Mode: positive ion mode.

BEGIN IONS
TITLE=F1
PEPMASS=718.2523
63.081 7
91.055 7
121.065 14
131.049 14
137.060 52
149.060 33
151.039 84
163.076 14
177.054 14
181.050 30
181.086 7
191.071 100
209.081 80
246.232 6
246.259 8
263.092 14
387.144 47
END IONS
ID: Formula candidates: C29H45NNaO18+ (score 0.62, explains 94%). If right, neutral C29H45NO18, [M+Na]+. If C29H45NNaO18+: main product ions: 387.144 C21H23O7+, 263.092 C14H15O5+, 209.081 C11H13O4+, 191.071 C11H11O3+, 181.086 C10H13O3+, 181.050 C9H9O4+, 177.054 C10H9O3+, 163.076 C10H11O2+, 151.039 C8H7O3+, 149.060 C9H9O2+, 137.060 C8H9O2+, 131.049 C9H7O+, 121.065 C8H9O+, 91.055 C7H7+. Collision energy 27.5.

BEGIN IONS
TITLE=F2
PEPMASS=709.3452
70.066 9 C4H8N+
72.082 15 C4H10N+
84.081 5 C5H10N+
98.097 3
112.112 7 C7H14N+
129.139 6 C7H17N2+
135.044 2
145.029 3
146.166 3
152.071 4
155.118 3
163.039 68 C9H7O3+
167.070 4
176.070 2
181.086 3
191.071 3
192.066 15 C10H10NO3+
206.081 2
220.097 95 C12H14NO3+
291.168 4
308.197 5 C16H26N3O3+
310.107 6 C18H16NO4+
342.134 10 C19H20NO5+
547.313 2
709.345 100 C37H49N4O10+ (precursor)
END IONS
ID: Best ion formula, uncertain: C37H49N4O10+. Estimated probability 0.61. Collision energy 27.5.

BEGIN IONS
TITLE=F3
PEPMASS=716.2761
61.029 5 C2H5O2+
69.034 10 C4H5O+
81.034 5 C5H5O+
85.029 67 C4H5O2+
97.029 22 C5H5O2+
99.045 3
109.029 5 C6H5O2+
123.045 3
127.039 18 C6H7O3+
131.049 28 C9H7O+
140.047 6
145.050 14 C6H9O4+
145.065 5 C10H9O+
155.070 23 C8H11O3+
161.060 3
167.070 36 C9H11O3+
173.060 67 C11H9O2+
175.075 25 C11H11O2+
179.070 6 C10H11O3+
191.071 6 C11H11O3+
193.086 7 C11H13O3+
203.070 12 C12H11O3+
235.076 5 C16H11O2+
253.086 11 C16H13O3+
265.086 7 C17H13O3+
267.101 14 C17H15O3+
277.088 5
285.112 50 C17H17O4+
295.097 32 C18H15O4+
297.113 6 C18H17O4+
309.112 6 C19H17O4+
327.122 92 C19H19O5+
345.133 100 C19H21O6+
357.134 17 C20H21O6+
375.095 3
375.144 86 C20H23O7+
END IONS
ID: Likely formula C32H42O17 ([M+NH4]+, ion C32H46NO17+). Estimated probability 0.80. Collision energy 27.5.

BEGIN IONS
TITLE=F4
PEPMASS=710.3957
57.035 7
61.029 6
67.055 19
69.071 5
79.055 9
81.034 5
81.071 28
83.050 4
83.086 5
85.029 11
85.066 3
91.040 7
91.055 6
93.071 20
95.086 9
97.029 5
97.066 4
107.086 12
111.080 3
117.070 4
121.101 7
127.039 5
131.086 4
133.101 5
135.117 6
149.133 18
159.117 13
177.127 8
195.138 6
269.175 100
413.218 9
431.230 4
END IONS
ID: Formula candidates: C33H60NO15+ (score 0.54, explains 72%); C46H52N3O4+ (score 0.08, explains 67%). If right, neutral C33H56O15, [M+NH4]+. If C33H60NO15+: peaks explained: 413.218 C21H33O8+, 269.175 C15H25O4+, 195.138 C12H19O2+, 177.127 C12H17O+, 159.117 C12H15+, 149.133 C11H17+, 135.117 C10H15+, 133.101 C10H13+, 131.086 C10H11+, 127.039 C6H7O3+, 121.101 C9H13+, 107.086 C8H11+, 97.029 C5H5O2+, 95.086 C7H11+, 93.071 C7H9+, 91.055 C7H7+, 91.040 C3H7O3+, 85.029 C4H5O2+, 83.086 C6H11+, 83.050 C5H7O+, 81.071 C6H9+, 81.034 C5H5O+, 79.055 C6H7+, 69.071 C5H9+, 67.055 C5H7+, 61.029 C2H5O2+, 57.035 C3H5O+. Collision energy 27.5.

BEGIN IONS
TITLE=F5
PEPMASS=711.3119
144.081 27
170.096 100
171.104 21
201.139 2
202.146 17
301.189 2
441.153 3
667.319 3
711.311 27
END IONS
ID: Low-mass fragments fit 170.096 C12H12N+, 144.081 C10H10N+. Collision energy 27.5.

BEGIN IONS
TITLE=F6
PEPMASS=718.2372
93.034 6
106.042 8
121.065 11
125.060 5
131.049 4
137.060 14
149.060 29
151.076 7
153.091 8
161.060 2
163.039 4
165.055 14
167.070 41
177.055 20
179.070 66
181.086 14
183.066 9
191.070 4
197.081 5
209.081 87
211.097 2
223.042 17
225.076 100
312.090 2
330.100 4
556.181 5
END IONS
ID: Low-mass fragments fit 137.060 C8H9O2+, 121.065 C8H9O+, 93.034 C6H5O+. Collision energy 27.5.

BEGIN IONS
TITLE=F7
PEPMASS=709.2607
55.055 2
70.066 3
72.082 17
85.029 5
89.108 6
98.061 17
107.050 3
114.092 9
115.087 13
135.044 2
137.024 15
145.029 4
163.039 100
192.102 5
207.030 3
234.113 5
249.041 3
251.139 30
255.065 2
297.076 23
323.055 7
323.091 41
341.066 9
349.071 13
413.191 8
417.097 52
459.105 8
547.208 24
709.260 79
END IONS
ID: Mass differences fit C6H10O5 to 547.208. Low-mass fragments fit 115.087 C5H11N2O+, 114.092 C6H12NO+, 98.061 C5H8NO+, 89.108 C4H13N2+. Collision energy 27.5.

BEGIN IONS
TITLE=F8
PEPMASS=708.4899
51.950 8
57.071 60 C4H9+ (*C(C)(C)C)
68.939 8
87.045 19 C4H7O2+
89.060 96 C4H9O2+ (*CCOCCO)
121.066 20 C8H9O+
133.086 22 C6H13O3+ (*CCOCCOCCO)
147.081 16 C10H11O+
231.748 10
233.190 15 C16H25O+ (*CCOc1ccc(C(C)(C)CC(C)(C)C)cc1)
381.132 10
543.358 10
691.461 43
708.493 100 C36H70NO12+ (precursor)
END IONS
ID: Likely Octoxynol-11, CC(C)(C)CC(C)(C)c1ccc(OCCOCCOCCOCCOCCOCCOCCOCCOCCOCCOCCO)cc1 (C36H66O12, [M+NH4]+). Class: Benzene and substituted derivatives. Estimated probability 0.72. Collision energy 27.5.
Chance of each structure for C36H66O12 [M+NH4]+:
- 0.72 Octoxynol-11, CC(C)(C)CC(C)(C)c1ccc(OCCOCCOCCOCCOCCOCCOCCOCCOCCOCCOCCO)cc1
- 0.03 CCCCCCCCc1ccc(OCCOCCOCCOCCOCCOCCOCCOCCOCCOCCOCCO)cc1
- 0.25 none of these

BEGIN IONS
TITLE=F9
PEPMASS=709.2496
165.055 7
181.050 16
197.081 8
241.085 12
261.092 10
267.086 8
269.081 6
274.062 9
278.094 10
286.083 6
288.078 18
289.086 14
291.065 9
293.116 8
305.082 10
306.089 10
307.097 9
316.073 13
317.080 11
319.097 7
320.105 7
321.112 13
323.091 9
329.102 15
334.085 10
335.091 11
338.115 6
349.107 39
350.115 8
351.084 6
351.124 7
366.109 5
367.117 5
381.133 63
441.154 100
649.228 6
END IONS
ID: Formula candidates: C37H41O14+ (score 0.86, explains 92%). If right, neutral C37H40O14, [M+H]+. If C37H41O14+: assigned ions: 649.228 C35H37O12+, 441.154 C24H25O8+, 381.133 C22H21O6+, 367.117 C21H19O6+, 351.124 C21H19O5+, 349.107 C21H17O5+, 335.091 C20H15O5+, 329.102 C18H17O6+, 323.091 C19H15O5+, 321.112 C20H17O4+, 319.097 C20H15O4+, 307.097 C19H15O4+, 305.082 C19H13O4+, 291.065 C18H11O4+, 289.086 C19H13O3+, 269.081 C16H13O4+, 267.086 C13H15O6+, 261.092 C18H13O2+, 241.085 C15H13O3+, 197.081 C10H13O4+, 181.050 C9H9O4+, 165.055 C9H9O3+. Collision energy 27.5.

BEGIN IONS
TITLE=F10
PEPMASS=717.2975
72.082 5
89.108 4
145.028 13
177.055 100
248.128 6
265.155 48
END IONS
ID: Formula candidates: C34H45N4O13+ (score 0.09, explains 92%). Collision energy 27.5.

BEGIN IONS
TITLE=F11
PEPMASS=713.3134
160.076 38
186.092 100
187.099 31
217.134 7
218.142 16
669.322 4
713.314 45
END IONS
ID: Formula candidates: C33H49N2O15+ (score 0.21, explains 91%). Collision energy 27.5.

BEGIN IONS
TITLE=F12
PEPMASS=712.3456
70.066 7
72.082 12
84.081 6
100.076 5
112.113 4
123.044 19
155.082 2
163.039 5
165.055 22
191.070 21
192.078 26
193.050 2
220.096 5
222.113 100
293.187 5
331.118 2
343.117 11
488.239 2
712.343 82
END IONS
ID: Low-mass fragments fit 123.044 C7H7O2+, 84.081 C5H10N+. Collision energy 27.5.

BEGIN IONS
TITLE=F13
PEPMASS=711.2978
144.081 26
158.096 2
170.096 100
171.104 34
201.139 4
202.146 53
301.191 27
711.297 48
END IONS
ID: Formula candidates: C33H47N2O15+ (score 0.21, explains 100%). Low-mass fragments fit 170.096 C12H12N+, 144.081 C10H10N+. Collision energy 27.5.

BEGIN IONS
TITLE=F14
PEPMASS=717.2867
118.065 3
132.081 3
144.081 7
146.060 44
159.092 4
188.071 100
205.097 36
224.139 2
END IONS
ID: Formula candidates: C35H45N2O14+ (score 0.29, explains 93%). Low-mass fragments fit 144.081 C10H10N+. Collision energy 27.5.

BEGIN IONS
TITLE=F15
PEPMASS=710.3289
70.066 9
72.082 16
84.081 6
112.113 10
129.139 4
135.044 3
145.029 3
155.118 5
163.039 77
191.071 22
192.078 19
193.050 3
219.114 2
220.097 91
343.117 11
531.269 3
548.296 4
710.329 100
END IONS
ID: Formula candidates: C37H48N3O11+ (score 0.11, explains 87%). Low-mass fragments fit 155.118 C8H15N2O+, 112.113 C7H14N+, 84.081 C5H10N+. Collision energy 27.5.

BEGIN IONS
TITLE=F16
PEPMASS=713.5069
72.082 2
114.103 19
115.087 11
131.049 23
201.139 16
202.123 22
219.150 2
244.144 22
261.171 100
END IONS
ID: Formula candidates: C37H69N4O9+ (score 0.60, explains 96%). If C37H69N4O9+: assigned ions: 244.144 C14H18N3O+, 202.123 C13H16NO+, 201.139 C13H17N2+, 131.049 C9H7O+, 115.087 C5H11N2O+, 114.103 C5H12N3+. Collision energy 27.5.

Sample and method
Source given for the study: Selaginella moellendorffii
MS platform: Q Exactive
Study: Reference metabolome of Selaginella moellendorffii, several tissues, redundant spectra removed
